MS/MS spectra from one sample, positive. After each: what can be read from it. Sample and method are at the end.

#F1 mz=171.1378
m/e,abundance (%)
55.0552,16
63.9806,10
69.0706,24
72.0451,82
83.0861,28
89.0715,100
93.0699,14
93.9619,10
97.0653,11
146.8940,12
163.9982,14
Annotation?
Tentative composition C10H19O2+. The call may need more than this one scan. Retention 12.7 min.

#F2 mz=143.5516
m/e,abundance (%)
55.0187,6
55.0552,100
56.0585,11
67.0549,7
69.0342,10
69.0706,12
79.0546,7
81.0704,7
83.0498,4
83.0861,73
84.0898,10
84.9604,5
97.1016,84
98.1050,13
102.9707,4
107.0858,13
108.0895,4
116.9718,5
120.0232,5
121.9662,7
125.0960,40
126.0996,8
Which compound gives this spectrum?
No confident match or formula. Retention 13.1 min.

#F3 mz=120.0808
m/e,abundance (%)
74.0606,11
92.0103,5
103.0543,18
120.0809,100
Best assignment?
Tentative composition C8H10N+. May be an in-source fragment. Confidence 0.63. Retention 11.0 min.
Fragment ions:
  103.0543 = C8H7+ (NH3 lost)
  120.0809 = precursor

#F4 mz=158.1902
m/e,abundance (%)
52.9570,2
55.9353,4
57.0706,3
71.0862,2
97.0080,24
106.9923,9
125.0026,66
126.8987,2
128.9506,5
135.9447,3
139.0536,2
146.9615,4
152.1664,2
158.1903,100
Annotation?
Tentative composition C10H24N+. The call may need more than this one scan. Retention 15.0 min.

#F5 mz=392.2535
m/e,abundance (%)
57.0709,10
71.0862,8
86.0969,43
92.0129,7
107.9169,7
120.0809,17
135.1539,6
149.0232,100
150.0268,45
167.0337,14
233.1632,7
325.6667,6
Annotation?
[M+H]+ of C21H33N3O4; a weak lead is Leu-Leu-Phe, CC(C)CC(N)C(=O)NC(CC(C)C)C(=O)NC(Cc1ccccc1)C(=O)O or something close to it. A better scan would help confirm this. Confidence 0.52. Retention 13.3 min.
Chance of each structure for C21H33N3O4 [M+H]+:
  21% Leu-Leu-Phe, CC(C)CC(N)C(=O)NC(CC(C)C)C(=O)NC(Cc1ccccc1)C(=O)O
  9% Leu-Ile-Phe, CCC(C)C(NC(=O)C(N)CC(C)C)C(=O)NC(Cc1ccccc1)C(=O)O
  5% Ile-Leu-Phe, CCC(C)C(N)C(=O)NC(CC(C)C)C(=O)NC(Cc1ccccc1)C(=O)O
  5% Ile-Ile-Phe, CCC(C)C(N)C(=O)NC(C(=O)NC(Cc1ccccc1)C(=O)O)C(C)CC
  60% none of these
Fragment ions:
  57.0709 = C4H9+
  71.0862 = C5H11+
  86.0969 = C5H12N+
  120.0809 = C8H10N+
  149.0232 = C8H5O3+
  167.0337 = C8H7O4+

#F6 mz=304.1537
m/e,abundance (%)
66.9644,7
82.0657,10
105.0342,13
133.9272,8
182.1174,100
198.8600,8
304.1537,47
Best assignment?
[M+H]+ of C17H21NO4, probably Cocaine, COC(=O)C1C(OC(=O)c2ccccc2)CC2CCC1N2C. Confidence 0.88. Retention 12.1 min.
Chance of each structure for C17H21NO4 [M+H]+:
  88% Cocaine, COC(=O)C1C(OC(=O)c2ccccc2)CC2CCC1N2C
  12% none of these
Fragment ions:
  82.0657 = C5H8N+
  105.0342 = C7H5O+ benzoyl
  182.1174 = C10H16NO2+
  304.1537 = precursor

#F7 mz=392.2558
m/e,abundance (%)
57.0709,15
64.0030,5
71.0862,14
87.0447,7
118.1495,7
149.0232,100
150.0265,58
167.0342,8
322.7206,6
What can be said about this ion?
Low-mass fragments fit 87.0447 C4H7O2+, 71.0862 C5H11+. Retention 12.5 min.

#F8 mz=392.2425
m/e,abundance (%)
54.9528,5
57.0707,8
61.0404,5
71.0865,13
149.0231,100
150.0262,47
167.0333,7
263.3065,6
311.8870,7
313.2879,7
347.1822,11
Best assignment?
Tentative composition C22H34NO5+. The call may need more than this one scan. Confidence 0.57. Retention 12.1 min.
Fragment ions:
  57.0707 = C4H9+
  71.0865 = C5H11+
  149.0231 = C8H5O3+

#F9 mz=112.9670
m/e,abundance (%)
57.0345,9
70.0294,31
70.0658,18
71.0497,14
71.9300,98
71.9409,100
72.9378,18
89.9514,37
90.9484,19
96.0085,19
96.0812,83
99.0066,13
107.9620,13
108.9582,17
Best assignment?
Reads as inorganic or metal-containing ion. A better scan would help confirm this. Confidence 0.78. Retention 13.9 min.

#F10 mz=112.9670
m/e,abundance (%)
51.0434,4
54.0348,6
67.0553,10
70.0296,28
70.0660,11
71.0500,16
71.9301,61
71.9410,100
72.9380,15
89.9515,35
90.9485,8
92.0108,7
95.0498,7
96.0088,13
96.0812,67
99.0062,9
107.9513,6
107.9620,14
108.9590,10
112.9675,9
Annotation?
Reads as inorganic or metal-containing ion. A better scan would help confirm this. Confidence 0.78. Retention 15.0 min.

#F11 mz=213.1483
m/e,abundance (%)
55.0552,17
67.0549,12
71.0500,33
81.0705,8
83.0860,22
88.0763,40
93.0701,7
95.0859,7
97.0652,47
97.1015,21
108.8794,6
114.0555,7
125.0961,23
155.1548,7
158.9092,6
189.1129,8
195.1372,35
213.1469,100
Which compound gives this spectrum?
Low-mass fragments fit 155.1548 C9H19N2+, 125.0961 C8H13O+, 97.1015 C7H13+, 97.0652 C6H9O+, 95.0859 C7H11+, 93.0701 C7H9+, 83.0860 C6H11+, 81.0705 C6H9+, 67.0549 C5H7+. Retention 14.1 min.

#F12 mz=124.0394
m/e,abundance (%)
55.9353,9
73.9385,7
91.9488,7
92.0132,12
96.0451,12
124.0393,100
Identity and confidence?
Tentative composition C6H6NO2+. Confidence 0.55. Retention 12.6 min.
Chance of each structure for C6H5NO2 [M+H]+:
  16% Isonicotinic acid, O=C(O)c1ccncc1
  84% none of these
Fragment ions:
  96.0451 = C5H6NO+ (CO lost)
  124.0393 = precursor

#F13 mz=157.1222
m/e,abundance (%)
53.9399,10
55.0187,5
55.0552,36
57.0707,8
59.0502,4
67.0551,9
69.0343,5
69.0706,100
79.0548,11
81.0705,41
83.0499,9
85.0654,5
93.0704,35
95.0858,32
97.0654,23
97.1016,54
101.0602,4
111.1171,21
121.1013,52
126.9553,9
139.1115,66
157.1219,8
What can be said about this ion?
[M+H]+ of C9H16O2; a weak lead is Delta-nonalactone, CCCCC1CCCC(=O)O1 or something close to it. Class: Lactones. Confidence 0.50. Retention 13.7 min.
Chance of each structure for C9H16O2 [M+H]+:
  14% Delta-nonalactone, CCCCC1CCCC(=O)O1
  14% -Nonanolactone, CCCCCC1CCC(=O)O1
  5% 3-Methyl-4-octanolide, CCCCC1OC(=O)CC1C
  3% 4-Hydroxynonenal, CCCCCC(O)C=CC=O
  64% none of these
Fragment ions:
  55.0187 = C3H3O+
  55.0552 = C4H7+
  57.0707 = C4H9+
  67.0551 = C5H7+ (C4H10O2 lost)
  69.0343 = C4H5O+ (C5H12O lost)
  69.0706 = C5H9+ (C4H8O2 lost)
  79.0548 = C6H7+ (C3H10O2 lost)
  81.0705 = C6H9+ (C3H8O2 lost)
  83.0499 = C5H7O+ (C4H10O lost)
  85.0654 = C5H9O+ (C4H8O lost)
  93.0704 = C7H9+ (C2H8O2 lost)
  95.0858 = C7H11+ (C2H6O2 lost)
  97.0654 = C6H9O+ (C3H8O lost)
  97.1016 = C7H13+ (C2H4O2 lost)
  101.0602 = C5H9O2+ (C4H8 lost)
  111.1171 = C8H15+ (CH2O2 lost)
  121.1013 = C9H13+ (2 H2O lost)
  139.1115 = C9H15O+ (H2O lost)
  157.1219 = precursor

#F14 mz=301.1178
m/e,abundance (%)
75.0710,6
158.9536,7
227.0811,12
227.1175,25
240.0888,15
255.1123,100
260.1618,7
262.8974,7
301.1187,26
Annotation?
Likely formula C16H16N2O4 ([M+H]+, ion C16H17N2O4+). Retention 12.7 min.

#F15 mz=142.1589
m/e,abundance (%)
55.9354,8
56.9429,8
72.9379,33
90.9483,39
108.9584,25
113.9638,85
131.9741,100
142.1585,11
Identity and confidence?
Reads as inorganic or metal-containing ion. Confidence 0.80. Retention 14.4 min.

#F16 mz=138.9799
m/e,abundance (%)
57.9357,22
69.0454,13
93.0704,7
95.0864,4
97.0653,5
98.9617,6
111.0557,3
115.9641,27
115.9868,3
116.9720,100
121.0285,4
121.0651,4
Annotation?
Reads as inorganic or metal-containing ion. Confidence 0.80. Retention 14.0 min.

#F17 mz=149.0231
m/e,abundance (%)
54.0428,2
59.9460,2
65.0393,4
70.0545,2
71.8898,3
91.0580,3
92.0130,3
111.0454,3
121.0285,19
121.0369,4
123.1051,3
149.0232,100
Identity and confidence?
Ion formula C8H5O3+; adduct and structure open. Retention 11.7 min.

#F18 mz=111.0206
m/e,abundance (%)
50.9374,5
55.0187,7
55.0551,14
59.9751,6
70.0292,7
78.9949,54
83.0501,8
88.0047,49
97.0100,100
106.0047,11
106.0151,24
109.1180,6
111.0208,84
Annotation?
Losses from the precursor: CH4O to 78.9949. Retention 15.0 min.

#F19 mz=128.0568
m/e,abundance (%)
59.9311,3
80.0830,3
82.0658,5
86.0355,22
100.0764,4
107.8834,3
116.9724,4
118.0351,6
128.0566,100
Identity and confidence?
[M+H]+ of C3H5N5O; a weak lead is Ammeline, Nc1nc(N)nc(O)n1 or something close to it. Retention 15.0 min.

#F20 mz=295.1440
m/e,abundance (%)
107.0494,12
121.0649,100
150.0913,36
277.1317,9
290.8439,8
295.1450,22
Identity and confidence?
Likely formula C18H18N2O2 ([M+H]+, ion C18H19N2O2+). Confidence 0.90. Retention 11.4 min.
Fragment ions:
  107.0494 = C7H7O+
  121.0649 = C8H9O+
  150.0913 = C9H12NO+
  295.1450 = precursor

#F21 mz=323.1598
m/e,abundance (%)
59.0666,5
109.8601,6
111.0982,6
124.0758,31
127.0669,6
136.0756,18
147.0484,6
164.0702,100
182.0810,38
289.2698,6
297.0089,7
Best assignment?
Tentative composition C16H23N2O5+. The call may need more than this one scan. Confidence 0.67. Retention 10.4 min.
Fragment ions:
  124.0758 = C7H10NO+
  136.0756 = C8H10NO+
  164.0702 = C9H10NO2+
  182.0810 = C9H12NO3+

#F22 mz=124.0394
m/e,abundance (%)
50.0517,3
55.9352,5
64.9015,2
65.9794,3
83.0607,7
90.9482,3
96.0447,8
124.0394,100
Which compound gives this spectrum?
Likely formula C6H5NO2 ([M+H]+, ion C6H6NO2+). Retention 14.0 min.

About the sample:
Instrument: Q Exactive
Study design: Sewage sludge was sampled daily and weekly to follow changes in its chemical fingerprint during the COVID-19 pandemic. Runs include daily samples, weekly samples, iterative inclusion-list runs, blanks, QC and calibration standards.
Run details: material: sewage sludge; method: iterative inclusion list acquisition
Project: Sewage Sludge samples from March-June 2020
